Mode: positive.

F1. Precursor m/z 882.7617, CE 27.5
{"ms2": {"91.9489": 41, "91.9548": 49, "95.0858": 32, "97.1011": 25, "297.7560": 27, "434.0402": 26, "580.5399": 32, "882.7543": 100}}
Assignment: Best ion formula, uncertain: C55H102NaO6+. The selected precursor is its M+1 isotope peak. The spectrum may be mixed. RT = 21.5 min

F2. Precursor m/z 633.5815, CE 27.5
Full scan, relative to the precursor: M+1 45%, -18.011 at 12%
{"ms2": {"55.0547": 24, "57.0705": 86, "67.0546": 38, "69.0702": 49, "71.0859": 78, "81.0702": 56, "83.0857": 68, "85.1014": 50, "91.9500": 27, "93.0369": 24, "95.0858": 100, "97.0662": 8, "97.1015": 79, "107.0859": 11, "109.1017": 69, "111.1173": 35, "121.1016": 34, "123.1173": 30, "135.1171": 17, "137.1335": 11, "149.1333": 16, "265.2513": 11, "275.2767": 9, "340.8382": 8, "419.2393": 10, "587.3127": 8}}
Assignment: Composition C41H77O4+; not identified further. This scan alone may not settle the call. RT = 21.7 min.
Fragment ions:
- 265.2513: C18H33O+
- 149.1333: C11H17+
- 137.1335: C10H17+
- 135.1171: C10H15+
- 123.1173: C9H15+
- 121.1016: C9H13+
- 111.1173: C8H15+
- 109.1017: C8H13+
- 107.0859: C8H11+
- 97.1015: C7H13+
- 97.0662: C6H9O+
- 95.0858: C7H11+
- 85.1014: C6H13+
- 83.0857: C6H11+
- 81.0702: C6H9+
- 71.0859: C5H11+
- 69.0702: C5H9+
- 67.0546: C5H7+
- 57.0705: C4H9+
- 55.0547: C4H7+

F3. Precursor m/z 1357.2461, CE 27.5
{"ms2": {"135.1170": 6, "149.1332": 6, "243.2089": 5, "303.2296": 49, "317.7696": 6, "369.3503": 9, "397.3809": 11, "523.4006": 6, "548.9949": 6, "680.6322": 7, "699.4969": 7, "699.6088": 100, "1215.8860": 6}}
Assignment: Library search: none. Formula: undetermined. Fragments with one fitting formula: 149.1332 C11H17+, 135.1170 C10H15+. RT = 21.8 min

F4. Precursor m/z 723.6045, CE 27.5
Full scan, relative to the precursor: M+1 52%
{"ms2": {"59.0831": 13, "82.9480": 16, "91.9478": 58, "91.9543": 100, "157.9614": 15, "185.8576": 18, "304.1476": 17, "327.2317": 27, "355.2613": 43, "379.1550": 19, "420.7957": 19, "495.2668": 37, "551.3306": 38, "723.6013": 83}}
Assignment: Best ion formula, uncertain: C49H80NaO2+. Another ion of the same compound would help confirm this. Much of the strong signal is not assigned to this ion. RT = 21.8 min

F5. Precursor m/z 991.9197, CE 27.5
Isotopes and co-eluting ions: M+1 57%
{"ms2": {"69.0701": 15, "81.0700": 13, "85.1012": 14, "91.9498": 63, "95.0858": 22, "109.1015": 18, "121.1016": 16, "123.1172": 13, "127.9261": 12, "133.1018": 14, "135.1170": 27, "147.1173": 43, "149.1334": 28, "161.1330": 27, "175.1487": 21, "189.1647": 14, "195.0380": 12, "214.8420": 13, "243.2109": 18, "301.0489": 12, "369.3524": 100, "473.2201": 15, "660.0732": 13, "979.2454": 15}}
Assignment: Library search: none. Formula: undetermined. Fragments with one fitting formula: 161.1330 C12H17+, 149.1334 C11H17+, 147.1173 C11H15+, 135.1170 C10H15+, 133.1018 C10H13+, 123.1172 C9H15+, 121.1016 C9H13+, 109.1015 C8H13+, 95.0858 C7H11+, 85.1012 C6H13+, 81.0700 C6H9+, 69.0701 C5H9+. RT = 21.6 min

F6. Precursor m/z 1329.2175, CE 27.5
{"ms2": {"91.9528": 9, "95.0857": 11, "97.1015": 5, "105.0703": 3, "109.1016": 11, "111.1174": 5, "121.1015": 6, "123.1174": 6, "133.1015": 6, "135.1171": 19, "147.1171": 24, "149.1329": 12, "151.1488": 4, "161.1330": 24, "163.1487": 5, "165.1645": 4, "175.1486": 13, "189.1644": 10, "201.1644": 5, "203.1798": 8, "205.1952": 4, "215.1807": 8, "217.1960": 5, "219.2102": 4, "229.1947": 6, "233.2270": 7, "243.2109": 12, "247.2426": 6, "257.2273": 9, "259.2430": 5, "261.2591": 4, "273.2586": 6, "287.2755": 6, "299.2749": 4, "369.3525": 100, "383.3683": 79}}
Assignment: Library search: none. Formula: undetermined. Fragments with one fitting formula: 161.1330 C12H17+, 149.1329 C11H17+, 147.1171 C11H15+, 135.1171 C10H15+, 133.1015 C10H13+, 123.1174 C9H15+, 121.1015 C9H13+, 109.1016 C8H13+, 95.0857 C7H11+. RT = 21.6 min

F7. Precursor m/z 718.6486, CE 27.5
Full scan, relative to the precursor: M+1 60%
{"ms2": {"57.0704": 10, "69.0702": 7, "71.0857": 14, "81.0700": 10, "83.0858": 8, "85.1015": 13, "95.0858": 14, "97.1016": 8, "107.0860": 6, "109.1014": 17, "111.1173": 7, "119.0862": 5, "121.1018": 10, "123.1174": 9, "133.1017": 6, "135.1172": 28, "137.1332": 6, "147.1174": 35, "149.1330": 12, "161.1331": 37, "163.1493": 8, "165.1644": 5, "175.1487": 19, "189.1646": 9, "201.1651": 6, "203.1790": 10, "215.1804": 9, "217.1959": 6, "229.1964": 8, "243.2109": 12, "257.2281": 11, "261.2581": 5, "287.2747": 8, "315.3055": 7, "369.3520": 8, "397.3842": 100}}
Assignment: Likely SE 29:1/20:4, CCC=CCC=CCC=CCC=CCCCCCCC(=O)OC1CCC2(C)C(=CCC3C2CCC2(C)C(C(C)CCC(CC)C(C)C)CCC32)C1 or a close isomer (C49H80O2, [M+NH4]+). Likely class: Steroids and steroid derivatives. RT = 21.5 min.
Candidates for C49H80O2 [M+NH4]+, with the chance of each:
- SE 29:1/20:4, CCC=CCC=CCC=CCC=CCCCCCCC(=O)OC1CCC2(C)C(=CCC3C2CCC2(C)C(C(C)CCC(CC)C(C)C)CCC32)C1, p=0.44
- CCCCCC=CC=CC=CC=CCCCCCCCC(=O)OC1CCC2(C)C(=CCC3C2CCC2(C)C(C(C)CCC(C)C(C)C)CCC32)C1, p=0.06
- CCCCCCCCCC=CC=CC=CC=CC=CC(=O)OCCC(CCC(C)C1CCC2C3CCC4CCCCC4(C)C3CCC12C)C(C)C, p=0.03
- none of these, p=0.47
Fragment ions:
- 397.3842: C29H49+
- 369.3520: C27H45+
- 315.3055: C23H39+
- 287.2747: C21H35+
- 261.2581: C19H33+
- 257.2281: C19H29+
- 243.2109: C18H27+
- 229.1964: C17H25+
- 217.1959: C16H25+
- 215.1804: C16H23+
- 203.1790: C15H23+
- 201.1651: C15H21+
- 189.1646: C14H21+
- 175.1487: C13H19+
- 165.1644: C12H21+
- 163.1493: C12H19+
- 161.1331: C12H17+
- 149.1330: C11H17+
- 147.1174: C11H15+
- 137.1332: C10H17+
- 135.1172: C10H15+
- 133.1017: C10H13+
- 123.1174: C9H15+
- 121.1018: C9H13+
- 119.0862: C9H11+
- 111.1173: C8H15+
- 109.1014: C8H13+
- 107.0860: C8H11+
- 97.1016: C7H13+
- 95.0858: C7H11+
- 85.1015: C6H13+
- 83.0858: C6H11+
- 81.0700: C6H9+
- 71.0857: C5H11+
- 69.0702: C5H9+
- 57.0704: C4H9+

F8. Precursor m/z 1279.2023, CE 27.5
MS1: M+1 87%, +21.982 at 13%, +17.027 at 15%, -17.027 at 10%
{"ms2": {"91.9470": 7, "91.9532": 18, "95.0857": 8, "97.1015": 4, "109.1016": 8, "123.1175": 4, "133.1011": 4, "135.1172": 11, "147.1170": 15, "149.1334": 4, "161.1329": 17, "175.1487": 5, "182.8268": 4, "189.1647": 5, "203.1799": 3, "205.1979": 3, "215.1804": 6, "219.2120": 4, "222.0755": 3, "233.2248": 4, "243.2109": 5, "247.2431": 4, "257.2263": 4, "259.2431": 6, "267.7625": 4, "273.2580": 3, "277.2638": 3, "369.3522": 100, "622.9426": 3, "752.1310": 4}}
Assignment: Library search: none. Formula: undetermined. Fragments with one fitting formula: 161.1329 C12H17+, 147.1170 C11H15+, 135.1172 C10H15+, 109.1016 C8H13+, 95.0857 C7H11+. RT = 21.8 min

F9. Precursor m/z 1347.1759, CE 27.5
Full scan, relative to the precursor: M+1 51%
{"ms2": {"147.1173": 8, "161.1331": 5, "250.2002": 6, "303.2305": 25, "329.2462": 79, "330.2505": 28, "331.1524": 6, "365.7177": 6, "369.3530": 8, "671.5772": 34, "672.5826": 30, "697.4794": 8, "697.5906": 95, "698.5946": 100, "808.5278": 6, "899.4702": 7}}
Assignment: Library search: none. Formula: undetermined. Fragments with one fitting formula: 161.1331 C12H17+, 147.1173 C11H15+. RT = 21.7 min

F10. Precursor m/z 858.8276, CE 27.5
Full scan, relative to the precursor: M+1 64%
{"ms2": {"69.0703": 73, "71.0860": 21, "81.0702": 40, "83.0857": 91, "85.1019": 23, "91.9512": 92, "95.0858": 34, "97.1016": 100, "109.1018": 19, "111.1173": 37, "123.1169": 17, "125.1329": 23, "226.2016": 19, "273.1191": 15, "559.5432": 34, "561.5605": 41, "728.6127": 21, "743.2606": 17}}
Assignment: Best ion formula, uncertain: C56H108NO4+. Another ion of the same compound would help confirm this. RT = 21.8 min.
Fragment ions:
- 561.5605: C38H73O2+
- 559.5432: C38H71O2+
- 125.1329: C9H17+
- 123.1169: C9H15+
- 111.1173: C8H15+
- 109.1018: C8H13+
- 97.1016: C7H13+
- 95.0858: C7H11+
- 85.1019: C6H13+
- 83.0857: C6H11+
- 81.0702: C6H9+
- 71.0860: C5H11+
- 69.0703: C5H9+

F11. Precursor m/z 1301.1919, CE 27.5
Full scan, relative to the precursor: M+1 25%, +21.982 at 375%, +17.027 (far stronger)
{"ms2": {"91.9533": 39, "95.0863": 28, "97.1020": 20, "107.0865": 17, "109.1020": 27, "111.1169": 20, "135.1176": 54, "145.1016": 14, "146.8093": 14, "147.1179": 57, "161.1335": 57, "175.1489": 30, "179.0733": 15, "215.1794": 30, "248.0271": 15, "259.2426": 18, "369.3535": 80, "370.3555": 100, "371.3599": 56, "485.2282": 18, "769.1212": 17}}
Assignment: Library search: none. Formula: undetermined. Fragments with one fitting formula: 161.1335 C12H17+, 147.1179 C11H15+, 145.1016 C11H13+, 135.1176 C10H15+, 111.1169 C8H15+, 109.1020 C8H13+, 107.0865 C8H11+, 97.1020 C7H13+, 95.0863 C7H11+. RT = 21.6 min

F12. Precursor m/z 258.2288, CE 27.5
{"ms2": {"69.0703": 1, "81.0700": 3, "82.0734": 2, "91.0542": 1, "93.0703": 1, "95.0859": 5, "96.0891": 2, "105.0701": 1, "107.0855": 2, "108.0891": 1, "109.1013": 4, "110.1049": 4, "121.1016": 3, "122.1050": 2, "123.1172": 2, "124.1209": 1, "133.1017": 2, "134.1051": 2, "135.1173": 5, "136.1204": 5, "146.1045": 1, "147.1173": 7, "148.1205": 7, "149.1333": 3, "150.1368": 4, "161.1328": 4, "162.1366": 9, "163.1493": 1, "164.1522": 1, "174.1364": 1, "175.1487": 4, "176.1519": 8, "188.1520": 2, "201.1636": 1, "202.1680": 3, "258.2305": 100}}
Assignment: Best ion formula, uncertain: C19H29+. The selected precursor is its M+1 isotope peak. RT = 21.6 min

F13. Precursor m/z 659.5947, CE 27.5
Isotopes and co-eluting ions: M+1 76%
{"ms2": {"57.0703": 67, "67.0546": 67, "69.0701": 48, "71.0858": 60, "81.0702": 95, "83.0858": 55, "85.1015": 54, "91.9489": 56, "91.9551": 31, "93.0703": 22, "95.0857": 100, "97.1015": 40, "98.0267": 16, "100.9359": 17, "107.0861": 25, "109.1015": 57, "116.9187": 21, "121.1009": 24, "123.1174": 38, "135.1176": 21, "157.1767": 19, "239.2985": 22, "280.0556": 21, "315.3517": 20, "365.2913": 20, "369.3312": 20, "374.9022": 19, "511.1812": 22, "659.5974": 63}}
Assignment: C43H79O4+; most likely C43H80O5 as [M+H-H2O]+. No structure assigned. RT = 21.6 min.
Fragment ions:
- 659.5974: C43H79O4+ precursor
- 135.1176: C10H15+
- 123.1174: C9H15+
- 121.1009: C9H13+
- 109.1015: C8H13+
- 107.0861: C8H11+
- 97.1015: C7H13+
- 95.0857: C7H11+
- 93.0703: C7H9+
- 85.1015: C6H13+
- 83.0858: C6H11+
- 81.0702: C6H9+
- 71.0858: C5H11+
- 69.0701: C5H9+
- 67.0546: C5H7+
- 57.0703: C4H9+

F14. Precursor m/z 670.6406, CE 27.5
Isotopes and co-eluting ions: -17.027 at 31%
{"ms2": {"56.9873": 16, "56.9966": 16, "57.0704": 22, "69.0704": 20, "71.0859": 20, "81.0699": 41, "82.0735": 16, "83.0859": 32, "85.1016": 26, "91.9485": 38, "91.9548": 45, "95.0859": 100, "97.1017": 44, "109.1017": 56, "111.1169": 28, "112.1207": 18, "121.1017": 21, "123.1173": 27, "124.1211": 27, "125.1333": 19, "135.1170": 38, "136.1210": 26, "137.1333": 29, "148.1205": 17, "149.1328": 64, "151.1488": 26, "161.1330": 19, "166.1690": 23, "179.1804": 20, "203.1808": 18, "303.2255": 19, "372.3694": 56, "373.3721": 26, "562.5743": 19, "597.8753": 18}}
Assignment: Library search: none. Formula: undetermined. Fragments with one fitting formula: 161.1330 C12H17+, 151.1488 C11H19+, 149.1328 C11H17+, 137.1333 C10H17+, 135.1170 C10H15+, 125.1333 C9H17+, 123.1173 C9H15+, 121.1017 C9H13+, 111.1169 C8H15+, 109.1017 C8H13+, 97.1017 C7H13+, 95.0859 C7H11+, 85.1016 C6H13+, 83.0859 C6H11+, 81.0699 C6H9+, 71.0859 C5H11+, 69.0704 C5H9+, 57.0704 C4H9+, 56.9966 C2HO2+. RT = 21.7 min

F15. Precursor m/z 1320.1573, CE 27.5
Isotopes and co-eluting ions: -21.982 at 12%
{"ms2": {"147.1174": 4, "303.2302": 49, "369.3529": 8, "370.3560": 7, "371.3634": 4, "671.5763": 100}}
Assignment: Best ion formula, uncertain: C90H152NaO4+. Much of the strong signal is not assigned to this ion. RT = 21.7 min

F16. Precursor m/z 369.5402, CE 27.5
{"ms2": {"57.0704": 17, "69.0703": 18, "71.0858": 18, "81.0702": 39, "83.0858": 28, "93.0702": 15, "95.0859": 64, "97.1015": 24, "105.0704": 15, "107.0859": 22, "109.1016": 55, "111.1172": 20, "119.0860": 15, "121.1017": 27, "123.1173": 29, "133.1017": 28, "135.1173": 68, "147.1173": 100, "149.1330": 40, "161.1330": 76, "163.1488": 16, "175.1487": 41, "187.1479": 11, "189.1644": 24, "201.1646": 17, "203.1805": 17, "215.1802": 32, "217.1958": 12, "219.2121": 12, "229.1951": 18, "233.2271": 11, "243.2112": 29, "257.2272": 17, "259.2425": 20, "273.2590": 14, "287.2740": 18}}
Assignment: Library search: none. Formula: undetermined. Fragments with one fitting formula: 163.1488 C12H19+, 161.1330 C12H17+, 149.1330 C11H17+, 147.1173 C11H15+, 135.1173 C10H15+, 133.1017 C10H13+, 123.1173 C9H15+, 121.1017 C9H13+, 119.0860 C9H11+, 111.1172 C8H15+, 109.1016 C8H13+, 107.0859 C8H11+, 105.0704 C8H9+, 97.1015 C7H13+, 95.0859 C7H11+, 93.0702 C7H9+, 83.0858 C6H11+, 81.0702 C6H9+, 71.0858 C5H11+, 69.0703 C5H9+, 57.0704 C4H9+. The spectrum may be mixed. RT = 21.6 min

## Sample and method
Species: Mus musculus
MS platform: Thermo Q Exactive Orbitrap
This injection: material: blood plasma; treatment: vehicle; medium: high-fat diet; chromatography: Reversed phase; Thermo Acclaim C30 (150 x 2.1mm,3um); diet: HFD
Title: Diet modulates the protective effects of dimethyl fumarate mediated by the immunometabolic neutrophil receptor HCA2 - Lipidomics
